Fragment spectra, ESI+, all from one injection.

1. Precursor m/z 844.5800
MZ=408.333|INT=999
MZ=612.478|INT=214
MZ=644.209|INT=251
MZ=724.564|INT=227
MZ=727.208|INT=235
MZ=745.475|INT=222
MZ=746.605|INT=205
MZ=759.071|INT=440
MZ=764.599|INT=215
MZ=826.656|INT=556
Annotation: Tentative composition C49H83NO8P+. This scan alone may not settle the call. Retention 865 s.

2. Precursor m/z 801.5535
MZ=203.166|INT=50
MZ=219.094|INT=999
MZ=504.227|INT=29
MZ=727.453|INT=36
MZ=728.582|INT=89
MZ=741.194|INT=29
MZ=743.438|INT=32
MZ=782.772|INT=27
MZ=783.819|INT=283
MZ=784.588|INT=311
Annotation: C48H73N4O6+; most likely C48H69N3O6 as [M+NH4]+. No structure assigned. Another ion of the same compound would help confirm this. Confidence 0.74. Retention 873 s.
Fragment ions: 219.094 C15H11N2+; 203.166 C11H23O3+

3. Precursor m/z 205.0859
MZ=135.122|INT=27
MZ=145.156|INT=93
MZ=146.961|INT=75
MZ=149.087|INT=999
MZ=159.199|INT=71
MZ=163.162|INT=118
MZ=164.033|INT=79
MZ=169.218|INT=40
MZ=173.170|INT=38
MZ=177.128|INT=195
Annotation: Tentative composition C12H13O3+. This scan alone may not settle the call. Much of the strong signal is not assigned to this ion. Retention 876 s.

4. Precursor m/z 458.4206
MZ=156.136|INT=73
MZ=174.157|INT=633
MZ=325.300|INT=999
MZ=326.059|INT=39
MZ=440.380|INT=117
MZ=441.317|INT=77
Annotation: Tentative composition C27H56NO4+. This scan alone may not settle the call. Confidence 0.89. Retention 876 s.

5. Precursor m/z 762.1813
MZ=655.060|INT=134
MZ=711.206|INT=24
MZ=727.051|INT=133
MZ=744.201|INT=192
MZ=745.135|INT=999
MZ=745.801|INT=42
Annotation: Likely siloxane background ion. This scan alone may not settle the call. Confidence 0.93. Retention 882 s.

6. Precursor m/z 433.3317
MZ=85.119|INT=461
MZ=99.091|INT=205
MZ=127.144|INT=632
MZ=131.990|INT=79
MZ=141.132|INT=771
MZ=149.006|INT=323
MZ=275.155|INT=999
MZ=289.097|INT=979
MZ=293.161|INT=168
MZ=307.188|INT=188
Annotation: Tentative composition C27H45O4+. This scan alone may not settle the call. Much of the strong signal is not assigned to this ion. Retention 896 s.

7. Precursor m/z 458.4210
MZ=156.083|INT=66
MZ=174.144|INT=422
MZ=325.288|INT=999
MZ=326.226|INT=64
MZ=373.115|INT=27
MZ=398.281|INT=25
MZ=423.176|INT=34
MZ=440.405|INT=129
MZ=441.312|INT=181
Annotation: Tentative composition C27H56NO4+. This scan alone may not settle the call. Much of the strong signal is not assigned to this ion. Retention 898 s.

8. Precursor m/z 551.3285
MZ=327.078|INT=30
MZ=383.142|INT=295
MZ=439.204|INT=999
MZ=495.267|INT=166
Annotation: Tentatively bis(2,4-ditert-butylphenyl) phenyl phosphate, CC(C)(C)c1ccc(OP(=O)(Oc2ccccc2)Oc2ccc(C(C)(C)C)cc2C(C)(C)C)c(C(C)(C)C)c1 (C34H47O4P, [M+H]+). Confidence 0.55. Retention 898 s.
Fragment ions: 495.267 C30H40O4P+ (C4H8 lost); 439.204 C26H32O4P+; 383.142 C22H24O4P+
Ranked candidates for C34H47O4P [M+H]+: bis(2,4-ditert-butylphenyl) phenyl phosphate, CC(C)(C)c1ccc(OP(=O)(Oc2ccccc2)Oc2ccc(C(C)(C)C)cc2C(C)(C)C)c(C(C)(C)C)c1, p=55%; other, p=45%

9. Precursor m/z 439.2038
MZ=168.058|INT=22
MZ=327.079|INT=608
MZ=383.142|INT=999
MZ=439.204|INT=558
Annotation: C26H32O4P+; most likely C26H31O4P as [M+H]+. No structure assigned. Confidence 0.77. Retention 901 s.
Fragment ions: 439.204 C26H32O4P+ (precursor); 383.142 C22H24O4P+ (C4H8 lost); 327.079 C18H16O4P+
Ranked candidates for C26H31O4P [M+H]+: bis(4-tert-butylphenyl) phenyl phosphate, CC(C)(C)c1ccc(OP(=O)(Oc2ccccc2)Oc2ccc(C(C)(C)C)cc2)cc1, p=30%; bis(2-tert-butylphenyl) phenyl phosphate, CC(C)(C)c1ccccc1OP(=O)(Oc1ccccc1)Oc1ccccc1C(C)(C)C, p=12%; (2,4-ditert-butylphenyl) diphenyl phosphate, CC(C)(C)c1ccc(OP(=O)(Oc2ccccc2)Oc2ccccc2)c(C(C)(C)C)c1, p=3%; other, p=55%

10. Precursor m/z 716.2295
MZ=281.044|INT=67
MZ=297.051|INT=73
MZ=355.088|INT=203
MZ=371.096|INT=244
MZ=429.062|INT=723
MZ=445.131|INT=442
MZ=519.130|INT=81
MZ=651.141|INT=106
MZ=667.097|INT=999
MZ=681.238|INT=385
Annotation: Likely siloxane background ion. This scan alone may not settle the call. Confidence 0.93. Retention 903 s.

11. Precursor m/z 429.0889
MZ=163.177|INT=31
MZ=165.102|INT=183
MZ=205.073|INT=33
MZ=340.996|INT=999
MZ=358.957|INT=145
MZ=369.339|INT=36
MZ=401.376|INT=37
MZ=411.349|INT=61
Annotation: Likely siloxane background ion. This scan alone may not settle the call. Confidence 0.93. Retention 910 s.

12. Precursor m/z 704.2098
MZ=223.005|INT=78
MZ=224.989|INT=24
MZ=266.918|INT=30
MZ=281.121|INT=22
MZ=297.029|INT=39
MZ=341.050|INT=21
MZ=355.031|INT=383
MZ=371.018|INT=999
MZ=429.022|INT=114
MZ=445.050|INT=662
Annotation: Likely siloxane background ion. This scan alone may not settle the call. Confidence 0.93. Retention 914 s.

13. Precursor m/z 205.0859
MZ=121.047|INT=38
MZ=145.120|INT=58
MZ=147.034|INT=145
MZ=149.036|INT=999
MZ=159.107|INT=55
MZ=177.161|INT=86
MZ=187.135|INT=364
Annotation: Composition C12H13O3+; not identified further. This scan alone may not settle the call. Much of the strong signal is not assigned to this ion. Retention 915 s.

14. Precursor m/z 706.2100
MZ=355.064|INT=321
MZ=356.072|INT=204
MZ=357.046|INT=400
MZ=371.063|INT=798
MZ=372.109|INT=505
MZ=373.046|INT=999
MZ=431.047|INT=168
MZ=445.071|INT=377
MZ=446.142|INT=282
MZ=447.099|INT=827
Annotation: Likely siloxane background ion. This scan alone may not settle the call. Confidence 0.93. Retention 915 s.

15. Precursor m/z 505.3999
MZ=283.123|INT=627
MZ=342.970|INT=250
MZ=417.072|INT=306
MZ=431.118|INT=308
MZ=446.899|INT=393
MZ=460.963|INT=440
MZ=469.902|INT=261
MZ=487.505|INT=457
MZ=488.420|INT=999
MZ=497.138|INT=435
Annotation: Tentative composition C30H53N2O4+. This scan alone may not settle the call. Much of the strong signal is not assigned to this ion. Retention 922 s.

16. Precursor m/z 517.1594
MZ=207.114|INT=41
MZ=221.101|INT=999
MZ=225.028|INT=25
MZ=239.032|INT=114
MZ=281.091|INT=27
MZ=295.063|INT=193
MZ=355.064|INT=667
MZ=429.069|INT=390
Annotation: Likely siloxane background ion. This scan alone may not settle the call. Confidence 0.93. Retention 925 s.

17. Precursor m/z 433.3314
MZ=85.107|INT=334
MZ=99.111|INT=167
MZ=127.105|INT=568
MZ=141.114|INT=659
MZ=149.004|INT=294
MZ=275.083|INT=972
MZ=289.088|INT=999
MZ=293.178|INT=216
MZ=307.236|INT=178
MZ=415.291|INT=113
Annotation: Tentative composition C27H45O4+. This scan alone may not settle the call. Much of the strong signal is not assigned to this ion. Retention 927 s.

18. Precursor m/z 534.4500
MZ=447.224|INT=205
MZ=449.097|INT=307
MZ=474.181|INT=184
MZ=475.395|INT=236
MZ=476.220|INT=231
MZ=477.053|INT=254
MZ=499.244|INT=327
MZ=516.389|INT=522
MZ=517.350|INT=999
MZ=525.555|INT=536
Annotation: Tentative composition C33H60NO4+. This scan alone may not settle the call. Much of the strong signal is not assigned to this ion. Retention 931 s.

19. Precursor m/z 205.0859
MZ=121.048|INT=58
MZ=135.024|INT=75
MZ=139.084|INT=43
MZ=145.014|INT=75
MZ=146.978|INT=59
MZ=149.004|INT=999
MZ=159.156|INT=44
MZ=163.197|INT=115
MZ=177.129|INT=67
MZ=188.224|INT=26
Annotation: Tentative composition C12H13O3+. This scan alone may not settle the call. Much of the strong signal is not assigned to this ion. Retention 938 s.

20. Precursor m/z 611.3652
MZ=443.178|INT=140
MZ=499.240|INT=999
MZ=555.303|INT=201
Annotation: Tentative composition C40H52O3P+. Confidence 0.66. Retention 940 s.
Fragment ions: 555.303 C36H44O3P+ (C4H8 lost); 499.240 C32H36O3P+; 443.178 C28H28O3P+
Ranked candidates for C40H51O3P [M+H]+: CC(C)(C)c1ccc(OP(Oc2ccc(-c3ccccc3)cc2)Oc2ccc(C(C)(C)C)cc2C(C)(C)C)c(C(C)(C)C)c1 (in silico), p=10%; other, p=90%

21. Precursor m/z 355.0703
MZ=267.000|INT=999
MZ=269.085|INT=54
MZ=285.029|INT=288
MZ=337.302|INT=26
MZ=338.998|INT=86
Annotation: Likely siloxane background ion. Confidence 0.95. Retention 942 s.

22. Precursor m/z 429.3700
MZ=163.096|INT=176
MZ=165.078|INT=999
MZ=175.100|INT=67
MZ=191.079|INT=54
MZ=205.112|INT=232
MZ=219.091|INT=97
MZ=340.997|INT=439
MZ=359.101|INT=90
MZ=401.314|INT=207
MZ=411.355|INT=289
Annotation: Tentative composition C29H49O2+. This scan alone may not settle the call. Much of the strong signal is not assigned to this ion. Retention 947 s.

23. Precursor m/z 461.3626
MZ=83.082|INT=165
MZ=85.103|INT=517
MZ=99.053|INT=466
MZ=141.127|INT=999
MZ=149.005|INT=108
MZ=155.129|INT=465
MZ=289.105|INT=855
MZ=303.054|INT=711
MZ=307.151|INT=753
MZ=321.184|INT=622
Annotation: Tentative composition C29H49O4+. This scan alone may not settle the call. Much of the strong signal is not assigned to this ion. Retention 951 s.

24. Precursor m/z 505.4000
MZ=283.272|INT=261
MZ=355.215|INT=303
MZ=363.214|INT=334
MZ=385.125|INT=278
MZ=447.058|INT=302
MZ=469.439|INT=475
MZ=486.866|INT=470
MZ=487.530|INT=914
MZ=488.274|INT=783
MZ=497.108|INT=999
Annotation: Tentative composition C30H53N2O4+. This scan alone may not settle the call. Much of the strong signal is not assigned to this ion. Retention 952 s.

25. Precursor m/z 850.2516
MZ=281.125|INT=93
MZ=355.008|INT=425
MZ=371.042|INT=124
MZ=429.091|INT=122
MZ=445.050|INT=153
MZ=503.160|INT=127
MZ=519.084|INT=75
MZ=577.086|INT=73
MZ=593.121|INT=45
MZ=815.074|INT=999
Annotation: Likely siloxane background ion. This scan alone may not settle the call. Confidence 0.93. Retention 955 s.

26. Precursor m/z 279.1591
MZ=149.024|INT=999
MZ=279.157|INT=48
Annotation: C16H23O4+; most likely C16H22O4 as [M+H]+. No structure assigned. Confidence 0.84. Retention 958 s.
Fragment ions: 279.157 C16H23O4+ (precursor); 149.024 C8H5O3+
Ranked candidates for C16H22O4 [M+H]+: Dibutyl phthalate, CCCCOC(=O)c1ccccc1C(=O)OCCCC, p=30%; Diisobutyl phthalate, CC(C)COC(=O)c1ccccc1C(=O)OCC(C)C, p=5%; Octyl hydrogen phthalate, CCCCCCCCOC(=O)c1ccccc1C(=O)O, p=4%; other, p=61%

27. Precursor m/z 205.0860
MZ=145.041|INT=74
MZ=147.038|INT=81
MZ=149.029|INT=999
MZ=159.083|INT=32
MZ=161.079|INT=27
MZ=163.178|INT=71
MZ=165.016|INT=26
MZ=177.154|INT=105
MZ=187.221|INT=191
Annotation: Tentative composition C12H13O3+. This scan alone may not settle the call. Much of the strong signal is not assigned to this ion. Retention 964 s.

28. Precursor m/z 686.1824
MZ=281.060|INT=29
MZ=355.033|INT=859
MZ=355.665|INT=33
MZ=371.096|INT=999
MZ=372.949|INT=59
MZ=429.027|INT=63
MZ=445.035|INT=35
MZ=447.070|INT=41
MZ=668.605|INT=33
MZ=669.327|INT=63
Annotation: Likely siloxane background ion. This scan alone may not settle the call. Confidence 0.93. Retention 966 s.

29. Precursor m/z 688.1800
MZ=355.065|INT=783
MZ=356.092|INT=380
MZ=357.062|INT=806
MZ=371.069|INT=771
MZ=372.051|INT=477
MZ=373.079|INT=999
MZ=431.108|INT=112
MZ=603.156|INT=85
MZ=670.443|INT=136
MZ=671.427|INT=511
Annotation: Likely siloxane background ion. This scan alone may not settle the call. Confidence 0.93. Retention 968 s.

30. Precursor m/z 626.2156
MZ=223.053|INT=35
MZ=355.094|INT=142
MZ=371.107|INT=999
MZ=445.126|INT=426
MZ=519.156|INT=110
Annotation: Likely siloxane background ion. This scan alone may not settle the call. Confidence 0.93. Retention 971 s.

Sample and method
Species: Homo sapiens
Instrument: LTQ Velos ETD
Sample metadata: clinical group: reference population (no known metabolic disease); method: lipidomics LC-MS/MS positive mode; material: cerebrospinal fluid
Title: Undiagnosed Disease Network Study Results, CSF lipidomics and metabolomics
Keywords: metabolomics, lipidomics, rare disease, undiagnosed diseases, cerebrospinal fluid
